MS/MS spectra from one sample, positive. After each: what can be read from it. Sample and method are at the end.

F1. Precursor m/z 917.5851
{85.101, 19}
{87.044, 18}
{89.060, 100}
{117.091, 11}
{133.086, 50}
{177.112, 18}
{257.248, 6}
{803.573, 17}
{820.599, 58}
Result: Small ions: 133.086 C6H13O3+, 117.091 C6H13O2+, 89.060 C4H9O2+, 87.044 C4H7O2+, 85.101 C6H13+. Often a marker: 133.086 (polyethylene glycol unit), 89.060 (polyethylene glycol unit); isomers are possible. tR 371 s.

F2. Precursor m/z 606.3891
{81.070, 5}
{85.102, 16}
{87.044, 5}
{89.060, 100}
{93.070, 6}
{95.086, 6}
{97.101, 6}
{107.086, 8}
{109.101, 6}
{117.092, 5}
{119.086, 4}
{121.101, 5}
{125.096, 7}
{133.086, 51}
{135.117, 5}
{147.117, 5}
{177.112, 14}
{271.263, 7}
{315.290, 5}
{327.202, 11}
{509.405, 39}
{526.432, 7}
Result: Tentatively CCCCCCCCCCCCCOCCOCCOCCOCCOCCOCCOCCOS(=O)(=O)O or a related isomer (C27H56O11S, [M+NH4]+). Estimated probability 0.51. tR 387 s.
Ranked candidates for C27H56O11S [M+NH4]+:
- CCCCCCCCCCCCCOCCOCCOCCOCCOCCOCCOCCOS(=O)(=O)O 0.41
- none of these 0.59
Peaks:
- 81.070 C6H9+
- 85.102 C6H13+
- 87.044 C4H7O2+
- 89.060 C4H9O2+
- 93.070 C7H9+
- 95.086 C7H11+
- 97.101 C7H13+
- 107.086 C8H11+
- 109.101 C8H13+
- 117.092 C6H13O2+
- 119.086 C9H11+
- 133.086 C6H13O3+
- 135.117 C10H15+
- 147.117 C11H15+
- 177.112 C8H17O4+
- 271.263 C17H35O2+
- 315.290 C19H39O3+
- 327.202 C14H31O8+
- 509.405 C27H57O8+ (H3NO3S lost)

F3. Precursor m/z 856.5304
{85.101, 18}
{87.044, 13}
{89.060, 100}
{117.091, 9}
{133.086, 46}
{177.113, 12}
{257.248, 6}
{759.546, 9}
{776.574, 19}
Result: Tentatively CCCCCCCCCCCCOCCOCCOCCOCCOCCOCCOCCOCCOCCOCCOCCOCCOCCOS(=O)(=O)O or a related isomer (C38H78O17S, [M+NH4]+). Estimated probability 0.53. tR 369 s.
Ranked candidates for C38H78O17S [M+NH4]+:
- CCCCCCCCCCCCOCCOCCOCCOCCOCCOCCOCCOCCOCCOCCOCCOCCOCCOS(=O)(=O)O 0.53
- none of these 0.47
Peaks:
- 85.101 C6H13+
- 87.044 C4H7O2+
- 89.060 C4H9O2+
- 117.091 C6H13O2+
- 133.086 C6H13O3+
- 177.113 C8H17O4+
- 257.248 C16H33O2+
- 759.546 C38H79O14+ (H3NO3S lost)

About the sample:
Study organism: Homo sapiens
Instrument: Q Exactive
Run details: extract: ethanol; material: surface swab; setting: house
Study: Homechem LCMS data
Tags: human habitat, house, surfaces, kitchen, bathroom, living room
